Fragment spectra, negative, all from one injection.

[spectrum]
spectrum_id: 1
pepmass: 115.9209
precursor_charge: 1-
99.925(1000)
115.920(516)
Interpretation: Likely inorganic or metal-containing ion. This scan alone may not settle the call. (p = 0.78). tR 13.7 min. Energy setting: 35.

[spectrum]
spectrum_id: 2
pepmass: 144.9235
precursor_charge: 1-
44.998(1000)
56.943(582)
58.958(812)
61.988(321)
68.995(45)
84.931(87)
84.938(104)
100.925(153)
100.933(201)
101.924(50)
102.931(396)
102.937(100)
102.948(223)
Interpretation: Likely inorganic or metal-containing ion. (p = 0.80). tR 13.7 min. Energy setting: 35.

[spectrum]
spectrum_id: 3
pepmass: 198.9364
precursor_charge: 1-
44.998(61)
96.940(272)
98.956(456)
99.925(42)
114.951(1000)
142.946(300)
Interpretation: Likely inorganic or metal-containing ion. (p = 0.80). tR 13.7 min. Energy setting: 35.

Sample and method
Species: Homo sapiens
Instrument: Thermo Orbitrap Fusion Lumos Tribrid
Clinical group: leukemia, long-term responder to CD19 CAR T therapy
Method: reversed-phase negative
Time: day 28 after CAR T infusion
Material: bone marrow serum
Treatment: CD19 CAR T cell therapy
This injection: outcome: Long-term responders
Study: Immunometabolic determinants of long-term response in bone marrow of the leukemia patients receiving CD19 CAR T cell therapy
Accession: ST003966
